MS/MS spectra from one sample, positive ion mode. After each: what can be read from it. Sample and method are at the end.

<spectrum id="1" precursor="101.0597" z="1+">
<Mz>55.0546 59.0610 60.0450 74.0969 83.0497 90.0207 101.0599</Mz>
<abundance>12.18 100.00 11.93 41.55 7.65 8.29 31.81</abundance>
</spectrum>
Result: The ion is C5H9O2+. A better scan would help confirm this. Much of the strong signal is not assigned to this ion. RT = 642 s

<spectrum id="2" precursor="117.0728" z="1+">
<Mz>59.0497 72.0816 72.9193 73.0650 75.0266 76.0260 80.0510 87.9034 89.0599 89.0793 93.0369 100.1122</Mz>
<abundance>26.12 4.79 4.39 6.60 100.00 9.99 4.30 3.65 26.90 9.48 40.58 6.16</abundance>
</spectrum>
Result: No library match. No confident formula. Precursor loses C3H6 to 75.0266. RT = 642 s

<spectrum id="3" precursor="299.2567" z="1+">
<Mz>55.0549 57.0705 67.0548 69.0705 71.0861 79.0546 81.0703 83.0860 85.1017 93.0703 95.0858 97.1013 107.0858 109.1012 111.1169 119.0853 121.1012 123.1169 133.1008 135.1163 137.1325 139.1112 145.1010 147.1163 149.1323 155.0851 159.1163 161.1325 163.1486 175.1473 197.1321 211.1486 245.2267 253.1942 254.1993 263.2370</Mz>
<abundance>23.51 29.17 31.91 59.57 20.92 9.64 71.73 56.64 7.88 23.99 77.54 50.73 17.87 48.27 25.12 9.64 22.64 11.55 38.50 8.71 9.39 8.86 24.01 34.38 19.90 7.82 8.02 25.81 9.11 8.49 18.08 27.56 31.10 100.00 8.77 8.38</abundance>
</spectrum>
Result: The ion is C18H35O3+. (p = 1.00). RT = 643 s.
Fragment ions: 55.0549 = C4H7+ | 57.0705 = C4H9+ | 67.0548 = C5H7+ | 69.0705 = C5H9+ | 71.0861 = C5H11+ | 79.0546 = C6H7+ | 81.0703 = C6H9+ | 83.0860 = C6H11+ | 85.1017 = C6H13+ | 93.0703 = C7H9+ | 95.0858 = C7H11+ | 97.1013 = C7H13+ | 107.0858 = C8H11+ | 109.1012 = C8H13+ | 111.1169 = C8H15+ | 119.0853 = C9H11+ | 121.1012 = C9H13+ | 123.1169 = C9H15+ | 133.1008 = C10H13+ | 135.1163 = C10H15+ | 137.1325 = C10H17+ | 139.1112 = C9H15O+ | 145.1010 = C11H13+ | 147.1163 = C11H15+ | 149.1323 = C11H17+ | 159.1163 = C12H15+ | 161.1325 = C12H17+ | 163.1486 = C12H19+ | 245.2267 = C18H29+ loss of 3 H2O | 263.2370 = C18H31O+ loss of 2 H2O
Structure candidates for C18H34O3 [M+H]+, most likely first: FA 18:1+1O, CCCCCCCCC1OC1CCCCCCCC(=O)O (0.11) | 10-Oxooctadecanoic acid, CCCCCCCCC(=O)CCCCCCCCC(=O)O (0.04) | none of these (0.85)

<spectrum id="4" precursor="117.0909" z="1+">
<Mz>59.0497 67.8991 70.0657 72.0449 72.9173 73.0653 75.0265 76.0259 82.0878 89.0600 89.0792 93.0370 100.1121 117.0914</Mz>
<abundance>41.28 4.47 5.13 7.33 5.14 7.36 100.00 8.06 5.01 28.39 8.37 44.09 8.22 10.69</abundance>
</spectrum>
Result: The ion is C6H13O2+. A better scan would help confirm this. Much of the strong signal is not assigned to this ion. RT = 645 s

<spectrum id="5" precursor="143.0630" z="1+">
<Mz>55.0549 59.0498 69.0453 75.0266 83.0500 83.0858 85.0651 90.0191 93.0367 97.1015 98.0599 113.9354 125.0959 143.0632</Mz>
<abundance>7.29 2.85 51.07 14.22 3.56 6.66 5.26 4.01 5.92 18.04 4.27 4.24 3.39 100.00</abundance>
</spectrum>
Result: Likely formula C6H10N2S ([M+H]+, ion C6H11N2S+). A better scan would help confirm this. (p = 0.81). RT = 646 s.
Fragment ions: 55.0549 = C4H7+ loss of C2H4N2S | 69.0453 = C3H5N2+ loss of C3H6S | 75.0266 = C3H7S+ loss of C3H4N2 | 83.0858 = C6H11+ loss of N2S | 143.0632 = C6H11N2S+ (precursor)
Structure candidates for C6H10N2S [M+H]+, most likely first: 3-imidazol-1-ylpropane-1-thiol, SCCCn1ccnc1 (0.30) | none of these (0.70)

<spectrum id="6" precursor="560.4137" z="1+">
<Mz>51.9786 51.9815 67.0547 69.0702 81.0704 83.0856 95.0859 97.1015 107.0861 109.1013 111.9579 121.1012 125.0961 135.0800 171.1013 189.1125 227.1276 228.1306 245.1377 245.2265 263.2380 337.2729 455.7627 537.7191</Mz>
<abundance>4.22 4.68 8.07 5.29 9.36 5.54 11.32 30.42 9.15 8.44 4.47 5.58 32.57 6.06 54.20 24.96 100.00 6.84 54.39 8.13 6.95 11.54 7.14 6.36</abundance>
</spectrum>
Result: Tentative composition C30H58NO8+. RT = 647 s.
Fragment ions: 67.0547 = C5H7+ | 69.0702 = C5H9+ | 81.0704 = C6H9+ | 83.0856 = C6H11+ | 95.0859 = C7H11+ | 97.1015 = C7H13+ | 107.0861 = C8H11+ | 109.1013 = C8H13+ | 121.1012 = C9H13+ | 125.0961 = C8H13O+ | 135.0800 = C9H11O+ | 171.1013 = C9H15O3+ | 189.1125 = C9H17O4+ | 227.1276 = C12H19O4+ | 245.1377 = C12H21O5+ | 245.2265 = C18H29+ | 263.2380 = C18H31O+ | 337.2729 = C21H37O3+

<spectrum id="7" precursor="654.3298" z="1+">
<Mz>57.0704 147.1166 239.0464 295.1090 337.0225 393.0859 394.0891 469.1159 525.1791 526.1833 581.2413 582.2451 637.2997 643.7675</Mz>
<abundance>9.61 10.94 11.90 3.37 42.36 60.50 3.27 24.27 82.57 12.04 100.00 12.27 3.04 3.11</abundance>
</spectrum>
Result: Likely CC(C)(C)c1ccc(OP2(=O)OCC3(CO2)COP(=O)(Oc2ccc(C(C)(C)C)cc2C(C)(C)C)OC3)c(C(C)(C)C)c1 (C33H50O8P2, [M+NH4]+). Likely class: Organic phosphoric acids and derivatives. (p = 0.71). RT = 649 s.
Fragment ions: 57.0704 = C4H9+ (piece *C(C)(C)C) | 147.1166 = C11H15+ | 239.0464 = C11H12O4P+ | 337.0225 = C11H15O8P2+ | 393.0859 = C15H23O8P2+ | 469.1159 = C21H27O8P2+ | 525.1791 = C25H35O8P2+ | 581.2413 = C29H43O8P2+ loss of C4H11N
Structure candidates for C33H50O8P2 [M+NH4]+, most likely first: CC(C)(C)c1ccc(OP2(=O)OCC3(CO2)COP(=O)(Oc2ccc(C(C)(C)C)cc2C(C)(C)C)OC3)c(C(C)(C)C)c1 (0.71) | none of these (0.29)

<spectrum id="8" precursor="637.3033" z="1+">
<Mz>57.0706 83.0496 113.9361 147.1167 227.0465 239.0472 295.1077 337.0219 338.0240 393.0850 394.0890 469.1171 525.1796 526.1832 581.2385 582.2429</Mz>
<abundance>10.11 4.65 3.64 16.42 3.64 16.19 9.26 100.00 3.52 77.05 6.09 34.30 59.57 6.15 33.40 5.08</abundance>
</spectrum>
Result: [M+H]+ of C33H50O8P2; best candidate, uncertain: CC(C)(C)c1ccc(OP2(=O)OCC3(CO2)COP(=O)(Oc2ccc(C(C)(C)C)cc2C(C)(C)C)OC3)c(C(C)(C)C)c1. (p = 0.64). RT = 649 s.
Fragment ions: 57.0706 = C4H9+ | 83.0496 = C5H7O+ | 147.1167 = C11H15+ | 393.0850 = C15H23O8P2+ | 469.1171 = C21H27O8P2+ | 525.1796 = C25H35O8P2+ | 581.2385 = C29H43O8P2+ loss of C4H8
Structure candidates for C33H50O8P2 [M+H]+, most likely first: CC(C)(C)c1ccc(OP2(=O)OCC3(CO2)COP(=O)(Oc2ccc(C(C)(C)C)cc2C(C)(C)C)OC3)c(C(C)(C)C)c1 (0.64) | none of these (0.36)

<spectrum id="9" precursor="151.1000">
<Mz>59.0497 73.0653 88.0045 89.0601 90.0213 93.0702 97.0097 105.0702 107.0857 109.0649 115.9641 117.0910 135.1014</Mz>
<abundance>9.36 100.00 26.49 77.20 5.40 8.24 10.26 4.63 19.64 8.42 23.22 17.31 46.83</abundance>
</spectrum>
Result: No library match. No confident formula. By mass alone: 107.0857 C8H11+, 93.0702 C7H9+. RT = 654 s

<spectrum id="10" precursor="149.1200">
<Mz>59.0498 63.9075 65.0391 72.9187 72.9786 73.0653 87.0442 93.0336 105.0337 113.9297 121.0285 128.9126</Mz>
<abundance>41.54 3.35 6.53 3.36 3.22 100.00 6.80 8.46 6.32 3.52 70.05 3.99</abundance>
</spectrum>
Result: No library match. No confident formula. RT = 656 s

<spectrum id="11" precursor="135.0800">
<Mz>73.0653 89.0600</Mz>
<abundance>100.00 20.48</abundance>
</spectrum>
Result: The ion is C9H11O+. RT = 656 s

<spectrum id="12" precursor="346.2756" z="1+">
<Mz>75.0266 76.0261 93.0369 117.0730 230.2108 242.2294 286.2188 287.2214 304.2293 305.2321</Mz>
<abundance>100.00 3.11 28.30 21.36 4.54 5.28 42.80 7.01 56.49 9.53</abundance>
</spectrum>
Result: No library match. Ranked ion formulas (unconfirmed): C19H40NO2S+ (score 0.15, explains 81%). Precursor loses C3H6 to 304.2293. RT = 656 s

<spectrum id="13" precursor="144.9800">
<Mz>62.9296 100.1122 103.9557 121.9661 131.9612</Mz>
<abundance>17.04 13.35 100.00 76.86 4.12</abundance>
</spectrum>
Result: Likely inorganic or metal-containing ion. (p = 0.80). RT = 656 s

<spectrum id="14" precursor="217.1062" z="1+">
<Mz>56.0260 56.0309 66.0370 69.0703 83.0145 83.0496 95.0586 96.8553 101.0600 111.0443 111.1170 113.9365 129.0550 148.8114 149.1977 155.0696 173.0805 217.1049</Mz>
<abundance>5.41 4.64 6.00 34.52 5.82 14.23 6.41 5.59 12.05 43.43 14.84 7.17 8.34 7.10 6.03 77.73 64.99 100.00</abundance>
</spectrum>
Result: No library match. Ranked ion formulas (unconfirmed): C10H17O5+ (score 0.82, explains 70%). Top candidate: [M+H]+ of C10H16O5. Under C10H17O5+: peaks explained: 173.0805 C8H13O4+, 155.0696 C8H11O3+, 129.0550 C6H9O3+, 111.1170 C8H15+, 111.0443 C6H7O2+, 101.0600 C5H9O2+, 83.0496 C5H7O+, 69.0703 C5H9+. RT = 659 s

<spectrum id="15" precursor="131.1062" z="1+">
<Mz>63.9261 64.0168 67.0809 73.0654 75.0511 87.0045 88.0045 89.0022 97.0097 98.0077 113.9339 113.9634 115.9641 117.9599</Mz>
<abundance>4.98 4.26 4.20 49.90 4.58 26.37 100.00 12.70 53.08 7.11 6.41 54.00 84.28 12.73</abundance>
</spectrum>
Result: Likely formula C7H14O2 ([M+H]+, ion C7H15O2+). Much of the strong signal is not assigned to this ion. RT = 662 s

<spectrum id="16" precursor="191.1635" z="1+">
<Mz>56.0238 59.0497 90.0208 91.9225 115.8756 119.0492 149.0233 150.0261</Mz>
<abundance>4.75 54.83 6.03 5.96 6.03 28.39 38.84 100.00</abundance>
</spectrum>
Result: Tentative composition C10H23O3+. Much of the strong signal is not assigned to this ion. RT = 662 s

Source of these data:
Listed for the study as a whole: Bacteria, Fungi
Acquired on: Q Exactive Plus
Preparation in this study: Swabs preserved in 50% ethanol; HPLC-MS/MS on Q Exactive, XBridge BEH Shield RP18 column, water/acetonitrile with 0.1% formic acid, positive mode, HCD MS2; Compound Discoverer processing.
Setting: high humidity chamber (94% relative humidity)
Material: building material coupon swab
Study: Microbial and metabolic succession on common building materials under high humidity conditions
